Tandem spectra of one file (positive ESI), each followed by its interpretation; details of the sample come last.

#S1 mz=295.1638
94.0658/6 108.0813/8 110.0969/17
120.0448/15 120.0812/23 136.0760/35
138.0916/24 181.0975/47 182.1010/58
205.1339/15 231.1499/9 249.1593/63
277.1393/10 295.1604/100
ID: Mass differences fit CH2O2 to 249.1593. Fragments with one fitting formula: 120.0812 C8H10N+, 110.0969 C7H12N+, 108.0813 C7H10N+, 94.0658 C6H8N+. RT 223 s.

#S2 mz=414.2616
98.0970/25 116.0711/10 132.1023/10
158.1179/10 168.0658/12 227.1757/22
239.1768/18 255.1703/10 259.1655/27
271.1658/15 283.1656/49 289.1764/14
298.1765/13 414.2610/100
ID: Fragments with one fitting formula: 132.1023 C6H14NO2+, 116.0711 C5H10NO2+, 98.0970 C6H12N+. Candidate ion formulas, none certain: C20H36N3O6+ (score 0.20, explains 100%). RT 225 s.

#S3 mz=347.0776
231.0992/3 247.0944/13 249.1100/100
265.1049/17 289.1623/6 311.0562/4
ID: No annotation. RT 225 s.

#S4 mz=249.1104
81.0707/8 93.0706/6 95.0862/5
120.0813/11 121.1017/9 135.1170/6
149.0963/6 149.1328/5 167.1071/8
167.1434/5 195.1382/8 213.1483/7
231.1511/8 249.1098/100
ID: Fragments with one fitting formula: 149.1328 C11H17+, 135.1170 C10H15+, 121.1017 C9H13+, 120.0813 C8H10N+, 95.0862 C7H11+, 93.0706 C7H9+, 81.0707 C6H9+. RT 226 s.

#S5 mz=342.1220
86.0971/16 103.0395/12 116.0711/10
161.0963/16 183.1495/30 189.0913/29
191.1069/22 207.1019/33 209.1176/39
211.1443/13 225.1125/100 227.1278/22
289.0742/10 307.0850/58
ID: Ion formula probably C12H24NO8S+. Some main peaks are unassigned, so the spectrum may be mixed. RT 226 s.

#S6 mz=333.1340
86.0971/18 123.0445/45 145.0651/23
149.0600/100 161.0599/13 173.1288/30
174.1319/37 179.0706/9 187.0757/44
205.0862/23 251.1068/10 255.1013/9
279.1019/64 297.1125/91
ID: Mass differences fit 2 H2O to 297.1125, 3 H2O to 279.1019, C6H10O4 to 187.0757. Fragments with one fitting formula: 123.0445 C7H7O2+, 86.0971 C5H12N+. Candidate ion formulas, none certain: C10H27N2O6P2+ (score 0.10, explains 82%). RT 226 s.

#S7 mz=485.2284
84.0816/9 [C5H10N+] 86.0972/7 [C5H12N+] 116.0712/9 [C5H10NO2+]
180.1023/10 [C10H14NO2+] 244.1337/6 [C15H18NO2+] 294.1493/20 [C19H20NO2+]
295.1573/28 [C19H21NO2+•] 316.1785/6 350.2000/9
363.2074/16 [C23H27N2O2+] 408.2054/7 423.2285/100 [C25H31N2O4+]
439.2224/10 [C25H31N2O5+] 467.2177/13 [C26H31N2O6+]
ID: Ion formula probably C26H33N2O7+. RT 226 s.

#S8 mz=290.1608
84.0814/2 [C5H10N+] 86.0971/4 [C5H12N+] 116.0711/2 [C5H10NO2+]
120.0660/3 [C4H10NO3+] 173.0702/2 174.0777/8
189.0648/4 212.1650/4 [C12H22NO2+] 219.1382/3
230.1755/15 254.1746/2 272.1510/6 [C13H22NO5+]
272.1857/3 290.1619/100 [C13H24NO6+ precursor]
ID: Ion formula probably C13H24NO6+. The call may need more than this one scan. RT 228 s.

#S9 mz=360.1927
86.0971/13 [C5H12N+] 98.0606/10 [C5H8NO+] 116.0710/7 [C5H10NO2+]
120.0811/15 [C8H10N+] 126.0552/10 [C6H8NO2+] 128.0709/6 [C6H10NO2+]
166.0864/9 [C9H12NO2+] 195.1131/9 [C10H15N2O2+] 201.1235/7 [C9H17N2O3+]
213.1236/21 [C10H17N2O3+] 217.1338/13 [C13H17N2O+] 245.1288/10 [C14H17N2O2+]
263.1392/100 [C14H19N2O3+] 360.1922/36 [C19H26N3O4+ precursor]
ID: [M+H]+ of C19H25N3O4; probably Pro-Pro-Phe, O=C(O)C(Cc1ccccc1)NC(=O)C1CCCN1C(=O)C1CCCN1 or a near isomer. Class: Polypeptides. RT 229 s.
Ranked candidates for C19H25N3O4 [M+H]+: Pro-Pro-Phe, O=C(O)C(Cc1ccccc1)NC(=O)C1CCCN1C(=O)C1CCCN1, p=0.75; other, p=0.25

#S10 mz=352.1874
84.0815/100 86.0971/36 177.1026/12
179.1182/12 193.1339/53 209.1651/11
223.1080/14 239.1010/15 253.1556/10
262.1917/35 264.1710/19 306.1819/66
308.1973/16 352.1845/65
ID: Mass differences fit CO2 to 308.1973, CH2O2 to 306.1819. Candidate ion formulas, none certain: C17H26N3O5+ (score 0.89, explains 93%). The first would be C17H25N3O5 as [M+H]+. If C17H26N3O5+: fragment formulas: 308.1973 C16H26N3O3+, 306.1819 C16H24N3O3+, 264.1710 C14H22N3O2+, 262.1917 C15H24N3O+, 253.1556 C13H21N2O3+, 223.1080 C11H15N2O3+, 209.1651 C12H21N2O+, 193.1339 C11H17N2O+, 179.1182 C10H15N2O+, 177.1026 C10H13N2O+, 86.0971 C5H12N+, 84.0815 C5H10N+. RT 229 s.

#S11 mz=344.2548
84.0815/4 86.0971/100 [C5H12N+] 185.1652/96 [C10H21N2O+]
213.1600/32 [C11H21N2O2+] 245.1863/8 [C12H25N2O3+]
ID: [M+H]+ of C17H33N3O4; a weak lead is Val-Leu-Ile, CCC(C)C(NC(=O)C(CC(C)C)NC(=O)C(N)C(C)C)C(=O)O or something close to it. Class: Polypeptides. RT 229 s.

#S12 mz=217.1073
83.0498/16 [C5H7O+] 89.0604/10 [C4H9O2+] 101.0602/15 [C5H9O2+]
111.0445/70 [C6H7O2+] 129.0549/16 [C6H9O3+] 135.0806/5 [C9H11O+]
135.1170/5 139.0754/6 [C8H11O2+] 153.0913/5 [C9H13O2+]
155.0705/100 [C8H11O3+] 167.0704/7 [C9H11O3+] 173.0811/90 [C8H13O4+]
199.0973/12 [C10H15O4+] 217.1073/75 [C10H17O5+ precursor]
ID: Tentatively Lactone G (AA-DEG), O=C1CCCCC(=O)OCCOCCO1 (C10H16O5, [M+H]+). RT 230 s.
Ranked candidates for C10H16O5 [M+H]+: Lactone G (AA-DEG), O=C1CCCCC(=O)OCCOCCO1, p=0.61; other, p=0.39

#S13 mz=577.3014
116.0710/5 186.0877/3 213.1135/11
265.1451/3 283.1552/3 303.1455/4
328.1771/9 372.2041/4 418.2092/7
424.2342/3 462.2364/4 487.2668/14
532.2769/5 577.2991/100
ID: Fragments with one fitting formula: 116.0710 C5H10NO2+. RT 230 s.

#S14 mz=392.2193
86.0607/4 86.0971/14 [C5H12N+] 88.0763/28 [C4H10NO+]
98.0970/38 [C6H12N+] 120.0811/9 [C8H10N+] 142.1229/5 [C8H16NO+]
155.1181/8 [C8H15N2O+] 166.0865/7 [C9H12NO2+] 171.1494/17 [C9H19N2O+]
181.1338/3 199.1443/100 [C10H19N2O2+] 227.1392/18 [C11H19N2O3+]
392.2185/3 [C20H30N3O5+ precursor]
ID: Ion formula probably C20H30N3O5+. RT 231 s.

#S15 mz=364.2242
120.0811/10 [C8H10N+] 136.0620/9 166.0865/11 [C9H12NO2+]
171.1494/100 [C9H19N2O+] 199.1443/40 [C10H19N2O2+] 265.1549/7 [C14H21N2O3+]
267.1317/7 310.1842/3
ID: [M+H]+ of C19H29N3O4; probably Val-Val-Phe, CC(C)C(N)C(=O)NC(C(=O)NC(Cc1ccccc1)C(=O)O)C(C)C or a near isomer. Class: Polypeptides. RT 231 s.
Ranked candidates for C19H29N3O4 [M+H]+: Val-Val-Phe, CC(C)C(N)C(=O)NC(C(=O)NC(Cc1ccccc1)C(=O)O)C(C)C, p=0.74; other, p=0.26

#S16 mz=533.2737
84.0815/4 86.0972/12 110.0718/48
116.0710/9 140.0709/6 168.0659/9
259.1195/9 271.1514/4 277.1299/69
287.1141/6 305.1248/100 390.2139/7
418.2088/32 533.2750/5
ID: Fragments with one fitting formula: 116.0710 C5H10NO2+, 86.0972 C5H12N+. RT 231 s.

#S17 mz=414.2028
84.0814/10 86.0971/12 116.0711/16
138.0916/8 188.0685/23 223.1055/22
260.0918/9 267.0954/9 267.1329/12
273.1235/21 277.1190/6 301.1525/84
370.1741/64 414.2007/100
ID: Fragments with one fitting formula: 116.0711 C5H10NO2+, 86.0971 C5H12N+, 84.0814 C5H10N+. RT 232 s.

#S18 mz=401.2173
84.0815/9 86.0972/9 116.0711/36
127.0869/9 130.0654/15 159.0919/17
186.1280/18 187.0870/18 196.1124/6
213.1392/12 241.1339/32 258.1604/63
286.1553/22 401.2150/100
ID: Fragments with one fitting formula: 159.0919 C10H11N2+, 130.0654 C9H8N+, 127.0869 C6H11N2O+, 116.0711 C5H10NO2+, 86.0972 C5H12N+, 84.0815 C5H10N+. RT 232 s.

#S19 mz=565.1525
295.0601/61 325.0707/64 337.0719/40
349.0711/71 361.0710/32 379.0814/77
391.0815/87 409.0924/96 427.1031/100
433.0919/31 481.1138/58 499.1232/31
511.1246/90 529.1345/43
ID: Not annotated. RT 232 s.

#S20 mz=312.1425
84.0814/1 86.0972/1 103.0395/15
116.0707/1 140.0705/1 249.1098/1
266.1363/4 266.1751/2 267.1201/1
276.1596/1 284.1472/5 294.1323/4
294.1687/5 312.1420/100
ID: Mass differences fit H2O to 294.1323, CO to 284.1472, CH2O2 to 266.1363. Candidate ion formulas, none certain: C13H23NNaO6+ (score 0.50, explains 76%). The first would be C13H23NO6 as [M+Na]+. If C13H23NNaO6+: fragments: 294.1323 C13H21NNaO5+, 284.1472 C12H23NNaO5+, 267.1201 C12H20NaO5+, 266.1363 C12H21NNaO4+, 249.1098 C12H18NaO4+, 140.0705 C7H10NO2+, 116.0707 C5H10NO2+, 103.0395 C4H7O3+, 86.0972 C5H12N+, 84.0814 C5H10N+. RT 233 s.

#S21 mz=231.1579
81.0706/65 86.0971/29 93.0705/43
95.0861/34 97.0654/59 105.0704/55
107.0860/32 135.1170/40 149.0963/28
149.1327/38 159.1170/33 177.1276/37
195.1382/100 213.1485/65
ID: Mass differences fit H2O to 213.1485, 3 H2O to 177.1276. Fragments with one fitting formula: 97.0654 C6H9O+, 95.0861 C7H11+, 86.0971 C5H12N+, 81.0706 C6H9+. RT 233 s.

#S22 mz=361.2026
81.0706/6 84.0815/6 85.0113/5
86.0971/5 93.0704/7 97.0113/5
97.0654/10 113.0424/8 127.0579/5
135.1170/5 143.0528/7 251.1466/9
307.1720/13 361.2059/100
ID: Mass differences fit 3 H2O to 307.1720. Fragments with one fitting formula: 135.1170 C10H15+, 97.0654 C6H9O+, 93.0704 C7H9+, 86.0971 C5H12N+, 84.0815 C5H10N+, 81.0706 C6H9+. RT 233 s.

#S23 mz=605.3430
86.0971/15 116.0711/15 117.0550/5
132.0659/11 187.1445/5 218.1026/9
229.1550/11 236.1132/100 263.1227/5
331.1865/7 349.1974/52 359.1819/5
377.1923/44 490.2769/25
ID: Fragments with one fitting formula: 132.0659 C5H10NO3+, 116.0711 C5H10NO2+, 86.0971 C5H12N+. RT 234 s.

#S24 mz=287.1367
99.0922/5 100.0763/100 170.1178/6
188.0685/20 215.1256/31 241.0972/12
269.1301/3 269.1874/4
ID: Fragments with one fitting formula: 100.0763 C5H10NO+, 99.0922 C5H11N2+. RT 235 s.

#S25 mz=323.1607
81.0705/8 [C6H9+] 97.0653/8 [C6H9O+] 124.0760/19 [C7H10NO+]
136.0758/12 [C8H10NO+] 149.1326/8 [C11H17+] 159.1168/6 [C12H15+]
164.0707/100 [C9H10NO2+] 167.1431/7 [C11H19O+] 177.1275/8 [C12H17O+]
182.0813/80 [C9H12NO3+] 195.1381/28 [C12H19O2+] 213.1486/24 [C12H21O3+]
269.1748/5 287.1856/6
ID: Ion formula probably C16H23N2O5+. A better scan would help confirm this. RT 236 s.

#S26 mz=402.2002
84.0815/9 [C5H10N+] 86.0971/9 [C5H12N+] 96.0425/4 [C3H7NNaO+]
116.0710/7 [C5H10NO2+] 142.0478/8 [C4H9NNaO3+] 188.0685/26 [C9H11NNaO2+]
195.1134/4 [C10H15N2O2+] 209.1267/6 [C9H18N2NaO2+] 211.1057/19 [C8H16N2NaO3+]
255.1318/23 [C10H20N2NaO4+] 305.1112/5 [C13H18N2NaO5+] 358.1741/31 [C17H25N3NaO4+]
384.1538/5 402.2022/100 [C19H29N3NaO5+ precursor]
ID: [M+Na]+ of C19H29N3O5; a weak lead is Ile-Thr-Phe, CCC(C)C(N)C(=O)NC(C(=O)NC(Cc1ccccc1)C(=O)O)C(C)O or something close to it. Class: Polypeptides. RT 237 s.

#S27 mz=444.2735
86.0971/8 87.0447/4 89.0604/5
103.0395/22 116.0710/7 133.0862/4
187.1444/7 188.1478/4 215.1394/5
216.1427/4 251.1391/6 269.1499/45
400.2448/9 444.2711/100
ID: Fragments with one fitting formula: 116.0710 C5H10NO2+, 103.0395 C4H7O3+, 89.0604 C4H9O2+, 87.0447 C4H7O2+, 86.0971 C5H12N+. RT 237 s.

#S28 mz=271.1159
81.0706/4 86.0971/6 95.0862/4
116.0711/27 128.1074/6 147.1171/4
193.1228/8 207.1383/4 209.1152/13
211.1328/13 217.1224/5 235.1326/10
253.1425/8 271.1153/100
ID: Fragments with one fitting formula: 147.1171 C11H15+, 128.1074 C7H14NO+, 116.0711 C5H10NO2+, 95.0862 C7H11+, 86.0971 C5H12N+, 81.0706 C6H9+. RT 237 s.

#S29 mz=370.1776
86.0971/3 160.0997/31 [C10H12N2+•] 161.1076/3
164.1073/8 [C10H14NO+] 177.1026/9 [C10H13N2O+] 177.1388/3
279.1496/5 [C18H19N2O+] 306.1597/3 324.1704/8 [C19H22N3O2+]
334.2381/3 352.1661/100 [C20H22N3O3+] 352.2473/9
370.1769/36 [C20H24N3O4+ precursor]
ID: Likely formula C20H23N3O4 ([M+H]+, ion C20H24N3O4+). RT 237 s.

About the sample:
Organism or sample type: Mus musculus
MS platform: Q Exactive
Preparation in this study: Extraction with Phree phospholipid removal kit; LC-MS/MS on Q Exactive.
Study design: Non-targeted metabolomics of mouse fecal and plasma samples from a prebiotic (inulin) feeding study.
Extract: Phree phospholipid removal kit
Material: feces
Treatment: inulin prebiotic
Title: Plasma and Fecal Samples
MassIVE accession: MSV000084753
